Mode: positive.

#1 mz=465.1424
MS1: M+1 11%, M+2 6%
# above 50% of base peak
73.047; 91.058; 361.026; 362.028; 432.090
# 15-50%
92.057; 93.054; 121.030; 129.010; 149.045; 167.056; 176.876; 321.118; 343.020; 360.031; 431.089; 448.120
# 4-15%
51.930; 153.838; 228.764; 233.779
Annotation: Reads as metal adduct ion. tR 15.4 min. Collision energy 35.

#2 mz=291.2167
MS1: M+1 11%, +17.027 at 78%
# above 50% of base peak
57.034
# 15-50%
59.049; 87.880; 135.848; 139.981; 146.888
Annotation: Ion formula probably C15H31O5+. Some main peaks are unassigned, so the spectrum may be mixed. tR 15.4 min. Collision energy 35.

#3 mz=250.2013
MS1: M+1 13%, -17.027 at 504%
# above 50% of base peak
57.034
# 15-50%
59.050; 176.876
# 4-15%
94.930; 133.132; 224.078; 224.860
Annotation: Ion formula probably C12H28NO4+. tR 15.4 min. Collision energy 35.
Annotated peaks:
59.050 C3H7O+
57.034 C3H5O+
Candidates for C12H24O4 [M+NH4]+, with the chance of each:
0.31 C=CCOCC(C)OCC(C)OCC(C)O
0.05 2-[2-(2-prop-2-enoxypropoxy)propoxy]propan-1-ol, C=CCOC(C)COC(C)COC(C)CO
0.64 none of these

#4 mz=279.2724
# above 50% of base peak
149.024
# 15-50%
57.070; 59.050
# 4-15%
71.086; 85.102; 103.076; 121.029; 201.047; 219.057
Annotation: Composition C15H36NO3+; not identified further. The selected precursor is its M+1 isotope peak. The spectrum may be mixed. tR 15.4 min. Collision energy 35.

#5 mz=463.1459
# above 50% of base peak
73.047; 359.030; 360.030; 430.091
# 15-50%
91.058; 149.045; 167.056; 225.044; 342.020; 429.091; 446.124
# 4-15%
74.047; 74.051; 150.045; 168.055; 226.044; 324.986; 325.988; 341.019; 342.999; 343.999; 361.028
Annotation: Reads as siloxane background ion. tR 15.4 min. Collision energy 35.

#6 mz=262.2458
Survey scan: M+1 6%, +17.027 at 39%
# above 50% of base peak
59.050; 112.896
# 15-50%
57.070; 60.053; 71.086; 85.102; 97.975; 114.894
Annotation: C15H33O3+; most likely C15H32O3 as [M+H]+. No structure assigned. Class: Organooxygen compounds. The selected precursor is its M+1 isotope peak. tR 15.3 min. Collision energy 35.

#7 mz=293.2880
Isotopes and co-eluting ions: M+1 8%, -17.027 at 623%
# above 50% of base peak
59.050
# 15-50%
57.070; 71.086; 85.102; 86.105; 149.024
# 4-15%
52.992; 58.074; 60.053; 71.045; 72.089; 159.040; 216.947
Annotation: C16H38NO3+; most likely C16H34O3 as [M+NH4]+. No structure assigned. The selected precursor is its M+1 isotope peak. tR 15.4 min. Collision energy 35.

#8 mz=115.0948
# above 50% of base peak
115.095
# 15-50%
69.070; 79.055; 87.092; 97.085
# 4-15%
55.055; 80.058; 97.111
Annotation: Composition C6H12NO+; not identified further. The selected precursor is its M+1 isotope peak. The spectrum may be mixed. tR 15.4 min. Collision energy 35.

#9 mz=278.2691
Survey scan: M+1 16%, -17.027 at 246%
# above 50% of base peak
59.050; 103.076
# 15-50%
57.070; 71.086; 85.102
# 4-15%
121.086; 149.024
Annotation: [M+NH4]+ of C15H32O3; a weak lead is 1-[2-(2-methoxyethoxy)ethoxy]decane, CCCCCCCCCCOCCOCCOC or something close to it. Class: Organooxygen compounds. tR 15.4 min. Collision energy 35.
Annotated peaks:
121.086 C5H13O3+
103.076 C5H11O2+
85.102 C6H13+
71.086 C5H11+
59.050 C3H7O+
57.070 C4H9+
Candidates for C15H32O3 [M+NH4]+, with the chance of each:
0.52 1-[2-(2-methoxyethoxy)ethoxy]decane, CCCCCCCCCCOCCOCCOC
0.04 2-(1-decoxypropan-2-yloxy)ethanol, CCCCCCCCCCOCC(C)OCCO
0.44 none of these

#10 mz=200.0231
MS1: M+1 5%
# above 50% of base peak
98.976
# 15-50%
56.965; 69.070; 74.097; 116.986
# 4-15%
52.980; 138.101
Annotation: Reads as inorganic or metal-containing ion. tR 15.4 min. Collision energy 35.

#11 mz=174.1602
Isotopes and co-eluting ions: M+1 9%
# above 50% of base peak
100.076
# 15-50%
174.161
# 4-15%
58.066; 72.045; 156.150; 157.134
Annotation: Tentatively N-[3-(3-aminopropylamino)propyl]acetamide, CC(=O)NCCCNCCCN (C8H19N3O, [M+H]+). Class: Carboxylic acids and derivatives. tR 15.4 min. Collision energy 35.
Annotated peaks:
174.161 C8H20N3O+ precursor
157.134 C8H17N2O+ (NH3 lost)
156.150 C8H18N3+ (H2O lost)
100.076 C5H10NO+ (C3H10N2 lost)
72.045 C3H6NO+
58.066 C3H8N+
Candidates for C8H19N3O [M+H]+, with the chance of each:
0.52 N-[3-(3-aminopropylamino)propyl]acetamide, CC(=O)NCCCNCCCN
0.48 none of these

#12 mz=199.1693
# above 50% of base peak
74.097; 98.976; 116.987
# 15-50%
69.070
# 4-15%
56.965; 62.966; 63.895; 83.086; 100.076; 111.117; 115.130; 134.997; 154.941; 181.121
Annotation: Ion formula probably C12H23O2+. Some main peaks are unassigned, so the spectrum may be mixed. The spectrum may be mixed. tR 15.4 min. Collision energy 35.

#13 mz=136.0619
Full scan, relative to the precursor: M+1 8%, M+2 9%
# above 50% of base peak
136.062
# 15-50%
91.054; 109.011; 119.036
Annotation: Composition C5H6N5+; not identified further. tR 15.4 min. Collision energy 35.

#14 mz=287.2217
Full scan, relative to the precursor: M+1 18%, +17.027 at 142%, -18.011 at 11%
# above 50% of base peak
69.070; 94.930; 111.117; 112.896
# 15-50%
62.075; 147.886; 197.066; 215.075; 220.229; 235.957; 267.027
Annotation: Composition C16H31O4+; not identified further. This scan alone may not settle the call. Some main peaks are unassigned, so the spectrum may be mixed. tR 15.4 min. Collision energy 35.

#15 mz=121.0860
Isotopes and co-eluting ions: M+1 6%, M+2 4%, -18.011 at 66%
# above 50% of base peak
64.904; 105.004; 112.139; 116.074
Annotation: Ion formula probably C5H13O3+. Some main peaks are unassigned, so the spectrum may be mixed. tR 15.4 min. Collision energy 35.

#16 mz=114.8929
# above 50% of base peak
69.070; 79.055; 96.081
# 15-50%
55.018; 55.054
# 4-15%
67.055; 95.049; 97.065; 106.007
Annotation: No formula scored well. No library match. The spectrum may be mixed. tR 15.4 min. Collision energy 35.

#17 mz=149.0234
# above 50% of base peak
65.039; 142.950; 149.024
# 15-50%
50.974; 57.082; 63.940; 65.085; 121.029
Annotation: Composition C8H5O3+; not identified further. May be an in-source fragment. tR 15.3 min. Collision energy 35.

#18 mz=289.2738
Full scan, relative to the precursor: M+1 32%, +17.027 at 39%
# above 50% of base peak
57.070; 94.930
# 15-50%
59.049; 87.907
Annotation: Ion formula probably C17H37O3+. tR 15.3 min. Collision energy 35.
Annotated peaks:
59.049 C3H7O+
57.070 C4H9+
Candidates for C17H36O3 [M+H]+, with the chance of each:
0.05 CCCCCCCCCCCOCC(C)OCC(C)O (in silico)
0.05 1-[2-(2-methoxyethoxy)ethoxy]dodecane, CCCCCCCCCCCCOCCOCCOC
0.03 CCCCCCCCCCCCOCCOCC(C)O (in silico)
0.87 none of these

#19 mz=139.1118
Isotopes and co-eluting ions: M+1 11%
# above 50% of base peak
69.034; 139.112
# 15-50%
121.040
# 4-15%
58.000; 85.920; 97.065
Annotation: C9H15O+; most likely C9H14O as [M+H]+. No structure assigned. tR 15.4 min. Collision energy 35.
Annotated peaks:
139.112 C9H15O+ precursor
97.065 C6H9O+ (C3H6 lost)
69.034 C4H5O+ (C5H10 lost)
Candidates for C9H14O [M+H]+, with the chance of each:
0.24 Isophorone, CC1=CC(=O)CC(C)(C)C1
0.05 Nona-2,5-dien-4-one, CC=CC(=O)C=CCCC
0.04 6-methylocta-2,5-dien-4-one, CC=CC(=O)C=C(C)CC
0.67 none of these

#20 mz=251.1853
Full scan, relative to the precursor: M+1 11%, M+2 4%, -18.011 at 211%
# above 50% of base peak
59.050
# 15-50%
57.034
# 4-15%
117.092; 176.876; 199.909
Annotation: Tentatively Tetrapropylene glycol, CC(O)COC(C)COC(C)COC(C)CO (C12H26O5, [M+H]+). Class: Organooxygen compounds. tR 15.4 min. Collision energy 35.
Annotated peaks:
117.092 C6H13O2+
59.050 C3H7O+
57.034 C3H5O+
Candidates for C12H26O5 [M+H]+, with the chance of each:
0.53 Tetrapropylene glycol, CC(O)COC(C)COC(C)COC(C)CO
0.06 CC(O)COC(C)COCC(C)OCC(C)O
0.05 1-[2-[2-(2-hydroxypropoxy)propoxy]propoxy]propan-2-ol, CC(O)COCC(C)OCC(C)OCC(C)O
0.05 CC(O)COCC(C)OC(C)COCC(C)O
0.05 3-[3-[3-(3-hydroxypropoxy)propoxy]propoxy]propan-1-ol, OCCCOCCCOCCCOCCCO
0.26 none of these

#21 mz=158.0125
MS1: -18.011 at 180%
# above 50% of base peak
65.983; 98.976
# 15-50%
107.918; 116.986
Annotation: Reads as inorganic or metal-containing ion. tR 15.4 min. Collision energy 35.

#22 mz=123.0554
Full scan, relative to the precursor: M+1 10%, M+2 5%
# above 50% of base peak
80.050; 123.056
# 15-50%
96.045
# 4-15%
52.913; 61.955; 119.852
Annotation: [M+H]+ of C6H6N2O; a weak lead is Isonicotinamide, NC(=O)c1ccncc1 or something close to it. tR 15.3 min. Collision energy 35.
Annotated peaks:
123.056 C6H7N2O+ precursor
96.045 C5H6NO+ (HCN lost)
80.050 C5H6N+ (HNCO lost)
Candidates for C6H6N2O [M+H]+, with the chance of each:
0.30 Nicotinamide, NC(=O)c1cccnc1
0.30 Isonicotinamide, NC(=O)c1ccncc1
0.40 none of these

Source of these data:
Sample origin: Vibrio cholerae
Instrument: Thermo Fusion Orbitrap
Strain: N16961 background
Method: hilic pos
Material: bacterial cells
Run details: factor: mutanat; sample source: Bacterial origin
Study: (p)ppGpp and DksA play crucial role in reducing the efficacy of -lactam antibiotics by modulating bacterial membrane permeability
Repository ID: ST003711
